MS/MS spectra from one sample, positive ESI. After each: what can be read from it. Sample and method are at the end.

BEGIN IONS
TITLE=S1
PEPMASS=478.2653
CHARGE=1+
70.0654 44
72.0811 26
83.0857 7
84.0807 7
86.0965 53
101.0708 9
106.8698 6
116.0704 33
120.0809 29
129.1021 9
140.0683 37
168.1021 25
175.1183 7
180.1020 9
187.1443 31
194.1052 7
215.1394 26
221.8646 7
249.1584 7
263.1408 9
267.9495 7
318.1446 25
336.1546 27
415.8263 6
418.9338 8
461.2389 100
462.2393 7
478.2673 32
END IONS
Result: Tentative formulas, best first: C23H36N5O6+, score 0.29. Neutral losses: NH3 to 461.2389. Fragments with one fitting formula: 120.0809 C8H10N+, 116.0704 C5H10NO2+, 101.0708 C4H9N2O+, 86.0965 C5H12N+, 84.0807 C5H10N+, 83.0857 C6H11+, 72.0811 C4H10N+, 70.0654 C4H8N+. Commonly read as 120.0809 (phenylalanine immonium), 86.0965 (leucine or isoleucine immonium), 70.0654 (proline immonium), though other structures fit. Retention time: 3.1 min.

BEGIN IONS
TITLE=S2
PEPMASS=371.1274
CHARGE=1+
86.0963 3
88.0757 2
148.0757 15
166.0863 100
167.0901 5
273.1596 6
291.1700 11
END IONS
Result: Tentative composition C16H23N2O6S+. Another ion of the same compound would help confirm this. (p = 0.83). Retention time: 3.0 min.
Peak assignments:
  148.0757 = C9H10NO+
  166.0863 = C9H12NO2+
  273.1596 = C16H21N2O2+ loss of H2O4S
  291.1700 = C16H23N2O3+ loss of SO3

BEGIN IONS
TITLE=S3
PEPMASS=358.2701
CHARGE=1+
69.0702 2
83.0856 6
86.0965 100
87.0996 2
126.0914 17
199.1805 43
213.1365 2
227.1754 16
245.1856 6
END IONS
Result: Likely formula C18H35N3O4 ([M+H]+, ion C18H36N3O4+). (p = 0.98). Retention time: 3.0 min.
Possible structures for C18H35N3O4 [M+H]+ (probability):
  Leu-leu-leu, CC(C)CC(N)C(=O)NC(CC(C)C)C(=O)NC(CC(C)C)C(=O)O 0.15
  Ile-Ile-Ile, CCC(C)C(N)C(=O)NC(C(=O)NC(C(=O)O)C(C)CC)C(C)CC 0.04
  something else 0.81
Peak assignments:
  83.0856 = C6H11+
  86.0965 = C5H12N+
  126.0914 = C7H12NO+
  199.1805 = C11H23N2O+ loss of C7H13NO3
  227.1754 = C12H23N2O2+ loss of C6H13NO2
  245.1856 = C12H25N2O3+ loss of C6H11NO

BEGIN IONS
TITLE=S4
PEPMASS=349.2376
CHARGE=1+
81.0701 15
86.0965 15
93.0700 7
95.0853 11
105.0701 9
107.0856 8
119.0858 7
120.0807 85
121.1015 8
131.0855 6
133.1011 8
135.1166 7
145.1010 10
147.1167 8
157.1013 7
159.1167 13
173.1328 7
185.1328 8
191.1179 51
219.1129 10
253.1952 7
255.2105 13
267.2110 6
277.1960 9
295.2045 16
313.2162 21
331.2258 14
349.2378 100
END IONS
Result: Neutral losses: 2 H2O to 313.2162. Fragments with one fitting formula: 173.1328 C13H17+, 159.1167 C12H15+, 157.1013 C12H13+, 147.1167 C11H15+, 145.1010 C11H13+, 135.1166 C10H15+, 133.1011 C10H13+, 131.0855 C10H11+, 121.1015 C9H13+, 120.0807 C8H10N+, 119.0858 C9H11+, 107.0856 C8H11+, 105.0701 C8H9+, 95.0853 C7H11+, 93.0700 C7H9+, 86.0965 C5H12N+, 81.0701 C6H9+. Commonly read as 120.0807 (phenylalanine immonium), 86.0965 (leucine or isoleucine immonium), though other structures fit. Retention time: 2.9 min.

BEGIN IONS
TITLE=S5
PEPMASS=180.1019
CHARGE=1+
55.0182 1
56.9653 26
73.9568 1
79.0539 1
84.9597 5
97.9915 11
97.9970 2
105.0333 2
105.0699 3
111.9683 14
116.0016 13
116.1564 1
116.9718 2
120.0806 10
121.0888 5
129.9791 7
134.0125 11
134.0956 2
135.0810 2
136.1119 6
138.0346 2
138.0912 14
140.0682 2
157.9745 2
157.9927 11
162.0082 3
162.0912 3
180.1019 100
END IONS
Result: Composition C10H14NO2+; not identified further. Possibly formed in the source. Retention time: 3.1 min.

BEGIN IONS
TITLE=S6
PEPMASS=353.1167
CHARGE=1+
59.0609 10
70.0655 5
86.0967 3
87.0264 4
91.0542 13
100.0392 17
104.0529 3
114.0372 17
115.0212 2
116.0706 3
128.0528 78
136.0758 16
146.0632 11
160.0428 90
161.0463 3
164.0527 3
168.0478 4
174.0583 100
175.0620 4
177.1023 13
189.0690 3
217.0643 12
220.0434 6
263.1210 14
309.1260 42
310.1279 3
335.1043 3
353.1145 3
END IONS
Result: [M+H]+ of C16H20N2O5S; best candidate, uncertain: Benzylpenicilloic acid, CC1(C)SC(C(NC(=O)Cc2ccccc2)C(=O)O)NC1C(=O)O. (p = 0.70). Retention time: 3.0 min.
Possible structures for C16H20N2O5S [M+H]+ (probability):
  Benzylpenicilloic acid, CC1(C)SC(C(NC(=O)Cc2ccccc2)C(=O)O)NC1C(=O)O 0.70
  CC1(C)C(C(=O)O)N2C(=O)C(NC(=O)Cc3ccccc3)C2[SH]1O 0.07
  something else 0.23
Peak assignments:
  59.0609 = C2H7N2+
  70.0655 = C4H8N+
  87.0264 = C4H7S+
  91.0542 = C7H7+
  100.0392 = C4H6NO2+
  114.0372 = C5H8NS+
  128.0528 = C6H10NS+
  136.0758 = C8H10NO+
  146.0632 = C6H12NOS+
  160.0428 = C6H10NO2S+ loss of C10H11NO3
  168.0478 = C8H10NOS+ loss of C8H11NO4
  174.0583 = C7H12NO2S+ loss of C9H9NO3
  177.1023 = C10H13N2O+ loss of C6H8O4S
  217.0643 = C8H13N2O3S+ loss of C8H8O2
  220.0434 = C11H10NO2S+ loss of C5H11NO3
  263.1210 = C14H19N2OS+ loss of C2H2O4
  309.1260 = C15H21N2O3S+ loss of CO2
  353.1145 = C16H21N2O5S+ (precursor)

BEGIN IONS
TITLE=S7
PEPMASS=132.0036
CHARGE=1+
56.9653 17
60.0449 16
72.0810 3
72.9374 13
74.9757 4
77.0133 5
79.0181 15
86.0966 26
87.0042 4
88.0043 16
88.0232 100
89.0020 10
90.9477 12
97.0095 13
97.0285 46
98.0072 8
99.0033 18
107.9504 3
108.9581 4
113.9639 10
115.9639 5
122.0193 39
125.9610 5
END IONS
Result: Not annotated. Retention time: 3.1 min.

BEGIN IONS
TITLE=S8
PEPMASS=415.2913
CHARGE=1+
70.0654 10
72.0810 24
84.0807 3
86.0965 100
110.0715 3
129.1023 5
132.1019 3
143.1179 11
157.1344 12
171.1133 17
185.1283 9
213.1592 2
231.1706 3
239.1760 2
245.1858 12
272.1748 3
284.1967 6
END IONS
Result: Tentatively CC(C)CC(NC(=O)C(CC(C)C)NC(=O)C(NC(=O)C(C)N)C(C)C)C(=O)O or a related isomer (C20H38N4O5, [M+H]+). (p = 0.51). Retention time: 3.0 min.
Peak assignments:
  70.0654 = C4H8N+
  72.0810 = C4H10N+
  86.0965 = C5H12N+
  129.1023 = C6H13N2O+
  143.1179 = C7H15N2O+
  157.1344 = C8H17N2O+
  171.1133 = C8H15N2O2+
  185.1283 = C9H17N2O2+
  245.1858 = C12H25N2O3+ loss of C8H14N2O2
  284.1967 = C14H26N3O3+ loss of C6H13NO2

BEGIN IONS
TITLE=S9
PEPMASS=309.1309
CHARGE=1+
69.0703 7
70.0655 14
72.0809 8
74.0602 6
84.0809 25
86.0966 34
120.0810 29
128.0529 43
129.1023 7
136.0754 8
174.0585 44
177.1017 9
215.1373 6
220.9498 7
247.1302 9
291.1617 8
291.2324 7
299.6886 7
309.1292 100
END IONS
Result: Tentative formulas, best first: C12H25N2O3S2+, score 0.08. Fragments with one fitting formula: 129.1023 C6H13N2O+, 120.0810 C8H10N+, 86.0966 C5H12N+, 84.0809 C5H10N+, 74.0602 C3H8NO+, 72.0809 C4H10N+, 70.0655 C4H8N+, 69.0703 C5H9+. Commonly read as 120.0810 (phenylalanine immonium), 86.0966 (leucine or isoleucine immonium), 84.0809 (lysine or pipecolate immonium), though other structures fit. Retention time: 2.9 min.

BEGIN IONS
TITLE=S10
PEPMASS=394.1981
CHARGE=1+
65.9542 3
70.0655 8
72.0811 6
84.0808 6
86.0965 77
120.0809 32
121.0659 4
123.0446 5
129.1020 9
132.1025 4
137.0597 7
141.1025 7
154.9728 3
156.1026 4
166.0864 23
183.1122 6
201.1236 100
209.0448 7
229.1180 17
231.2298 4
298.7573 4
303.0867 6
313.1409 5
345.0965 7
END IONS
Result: Tentatively Asp-Ile-Phe, CCC(C)C(NC(=O)C(N)CC(=O)O)C(=O)NC(Cc1ccccc1)C(=O)O or a related isomer (C19H27N3O6, [M+H]+). (p = 0.50). Retention time: 3.1 min.
Possible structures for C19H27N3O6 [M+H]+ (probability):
  Asp-Ile-Phe, CCC(C)C(NC(=O)C(N)CC(=O)O)C(=O)NC(Cc1ccccc1)C(=O)O 0.50
  Asp-Leu-Phe, CC(C)CC(NC(=O)C(N)CC(=O)O)C(=O)NC(Cc1ccccc1)C(=O)O 0.07
  something else 0.43
Peak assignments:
  70.0655 = C4H8N+
  72.0811 = C4H10N+
  84.0808 = C5H10N+
  86.0965 = C5H12N+
  120.0809 = C8H10N+
  123.0446 = C7H7O2+
  129.1020 = C6H13N2O+
  137.0597 = C8H9O2+
  141.1025 = C7H13N2O+
  166.0864 = C9H12NO2+
  183.1122 = C9H15N2O2+
  201.1236 = C9H17N2O3+ loss of C10H11NO3
  209.0448 = C10H9O5+ loss of C9H19N3O
  229.1180 = C10H17N2O4+ loss of C9H11NO2
  313.1409 = C14H21N2O6+ loss of C5H7N

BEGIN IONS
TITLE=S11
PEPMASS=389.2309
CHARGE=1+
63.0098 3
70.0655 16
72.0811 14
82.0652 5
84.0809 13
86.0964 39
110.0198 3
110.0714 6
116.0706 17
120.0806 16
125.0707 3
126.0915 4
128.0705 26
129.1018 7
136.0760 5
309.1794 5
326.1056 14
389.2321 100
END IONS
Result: Fragments with one fitting formula: 136.0760 C8H10NO+, 126.0915 C7H12NO+, 120.0806 C8H10N+, 116.0706 C5H10NO2+, 86.0964 C5H12N+, 84.0809 C5H10N+, 82.0652 C5H8N+, 72.0811 C4H10N+, 70.0655 C4H8N+. Commonly read as 120.0806 (phenylalanine immonium), 86.0964 (leucine or isoleucine immonium), 84.0809 (lysine or pipecolate immonium), though other structures fit. Retention time: 2.9 min.

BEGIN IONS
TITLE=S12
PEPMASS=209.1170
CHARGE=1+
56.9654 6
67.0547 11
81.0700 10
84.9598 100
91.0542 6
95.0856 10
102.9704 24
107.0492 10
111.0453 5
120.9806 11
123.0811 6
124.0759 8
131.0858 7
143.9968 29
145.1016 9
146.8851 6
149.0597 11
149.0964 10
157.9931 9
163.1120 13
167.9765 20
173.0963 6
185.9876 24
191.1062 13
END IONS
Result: Probably not a sample metabolite as such: calcium adduct ion, CaC6H21N2O3+. (p = 0.59). Retention time: 3.0 min.

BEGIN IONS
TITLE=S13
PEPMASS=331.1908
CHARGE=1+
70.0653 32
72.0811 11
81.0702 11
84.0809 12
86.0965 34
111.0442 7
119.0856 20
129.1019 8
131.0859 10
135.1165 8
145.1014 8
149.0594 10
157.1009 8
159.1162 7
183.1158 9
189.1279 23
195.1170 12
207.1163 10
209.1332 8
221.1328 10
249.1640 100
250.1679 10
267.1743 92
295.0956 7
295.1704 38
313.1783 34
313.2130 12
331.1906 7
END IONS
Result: Neutral losses: 2 H2O to 295.1704, CH2O2 + H2O to 267.1743. Fragments with one fitting formula: 159.1162 C12H15+, 157.1009 C12H13+, 145.1014 C11H13+, 135.1165 C10H15+, 131.0859 C10H11+, 119.0856 C9H11+, 111.0442 C6H7O2+, 86.0965 C5H12N+, 84.0809 C5H10N+, 81.0702 C6H9+, 72.0811 C4H10N+, 70.0653 C4H8N+. Commonly read as 86.0965 (leucine or isoleucine immonium), 70.0653 (proline immonium), though other structures fit. Retention time: 2.9 min.

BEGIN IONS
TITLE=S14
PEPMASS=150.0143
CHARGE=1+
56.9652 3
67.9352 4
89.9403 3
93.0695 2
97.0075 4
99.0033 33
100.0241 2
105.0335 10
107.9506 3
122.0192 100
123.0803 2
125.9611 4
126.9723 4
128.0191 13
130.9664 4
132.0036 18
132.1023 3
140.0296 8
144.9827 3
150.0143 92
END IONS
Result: Neutral losses: H2O to 132.0036, CO to 122.0192. Retention time: 2.9 min.

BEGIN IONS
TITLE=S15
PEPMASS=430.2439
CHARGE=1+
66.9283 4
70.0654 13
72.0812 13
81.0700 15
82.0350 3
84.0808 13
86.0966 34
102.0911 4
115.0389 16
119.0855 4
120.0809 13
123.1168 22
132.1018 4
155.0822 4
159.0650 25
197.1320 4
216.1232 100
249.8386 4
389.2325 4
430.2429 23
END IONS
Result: Tentative composition C21H36NO8+. (p = 0.58). Retention time: 3.1 min.
Possible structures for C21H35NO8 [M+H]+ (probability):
  CC1(C)CC(OC(=O)CCCC(=O)O)CC(C)(C)N1CCOC(=O)CCCC(=O)O (in silico) 0.14
  something else 0.86
Peak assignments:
  70.0654 = C4H8N+
  72.0812 = C4H10N+
  81.0700 = C6H9+
  84.0808 = C5H10N+
  86.0966 = C5H12N+
  115.0389 = C5H7O3+
  120.0809 = C8H10N+
  123.1168 = C9H15+
  159.0650 = C7H11O4+
  197.1320 = C15H17+
  216.1232 = C10H18NO4+
  430.2429 = C21H36NO8+ (precursor)

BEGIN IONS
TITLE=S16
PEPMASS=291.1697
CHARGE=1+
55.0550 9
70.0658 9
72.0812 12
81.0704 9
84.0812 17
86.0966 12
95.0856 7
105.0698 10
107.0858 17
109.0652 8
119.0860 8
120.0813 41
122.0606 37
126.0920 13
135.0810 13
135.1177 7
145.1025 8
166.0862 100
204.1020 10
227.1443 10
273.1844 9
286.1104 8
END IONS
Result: Likely formula C16H22N2O3 ([M+H]+, ion C16H23N2O3+). This scan alone may not settle the call. (p = 0.72). Retention time: 3.0 min.
Possible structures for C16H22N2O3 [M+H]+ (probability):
  CC1CCN(C(=O)NC(Cc2ccccc2)C(=O)O)CC1 0.11
  something else 0.89
Peak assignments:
  55.0550 = C4H7+
  70.0658 = C4H8N+
  72.0812 = C4H10N+
  81.0704 = C6H9+
  84.0812 = C5H10N+
  86.0966 = C5H12N+
  95.0856 = C7H11+ loss of C9H12N2O3
  105.0698 = C8H9+ loss of C8H14N2O3
  107.0858 = C8H11+ loss of C8H12N2O3
  109.0652 = C7H9O+ loss of C9H14N2O2
  119.0860 = C9H11+ loss of C7H12N2O3
  120.0813 = C8H10N+ loss of C8H13NO3
  122.0606 = C7H8NO+ loss of C9H15NO2
  126.0920 = C7H12NO+ loss of C9H11NO2
  135.0810 = C9H11O+ loss of C7H12N2O2
  135.1177 = C10H15+ loss of C6H8N2O3
  166.0862 = C9H12NO2+ loss of C7H11NO
  204.1020 = C12H14NO2+ loss of C4H9NO

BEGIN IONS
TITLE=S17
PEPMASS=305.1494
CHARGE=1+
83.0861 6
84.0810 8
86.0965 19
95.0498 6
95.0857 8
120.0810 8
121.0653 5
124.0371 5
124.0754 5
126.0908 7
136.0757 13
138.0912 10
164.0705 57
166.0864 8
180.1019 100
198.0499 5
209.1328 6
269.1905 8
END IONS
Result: Tentative composition C16H21N2O4+. (p = 0.73). Retention time: 2.9 min.
Peak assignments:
  83.0861 = C6H11+
  84.0810 = C5H10N+
  86.0965 = C5H12N+
  95.0498 = C6H7O+
  95.0857 = C7H11+
  120.0810 = C8H10N+ loss of C8H11NO4
  121.0653 = C8H9O+ loss of C8H12N2O3
  124.0754 = C7H10NO+ loss of C9H11NO3
  126.0908 = C7H12NO+ loss of C9H9NO3
  136.0757 = C8H10NO+ loss of C8H11NO3
  138.0912 = C8H12NO+ loss of C8H9NO3
  164.0705 = C9H10NO2+ loss of C7H11NO2
  166.0864 = C9H12NO2+ loss of C7H9NO2
  180.1019 = C10H14NO2+ loss of C6H7NO2

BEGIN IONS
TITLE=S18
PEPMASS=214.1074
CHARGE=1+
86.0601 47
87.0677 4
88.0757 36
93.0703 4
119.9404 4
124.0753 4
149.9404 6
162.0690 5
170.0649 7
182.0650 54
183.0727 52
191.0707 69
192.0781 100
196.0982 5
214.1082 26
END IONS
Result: Composition C10H16NO4+; not identified further. This scan alone may not settle the call. Some main peaks are unassigned, so the spectrum may be mixed. Retention time: 3.1 min.

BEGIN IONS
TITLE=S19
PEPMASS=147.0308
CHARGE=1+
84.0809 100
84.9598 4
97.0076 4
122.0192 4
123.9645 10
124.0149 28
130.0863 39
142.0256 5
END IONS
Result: No annotation. Retention time: 3.0 min.

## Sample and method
Organism: Rattus norvegicus
Mass spectrometer: maXis
Material: feces
Method: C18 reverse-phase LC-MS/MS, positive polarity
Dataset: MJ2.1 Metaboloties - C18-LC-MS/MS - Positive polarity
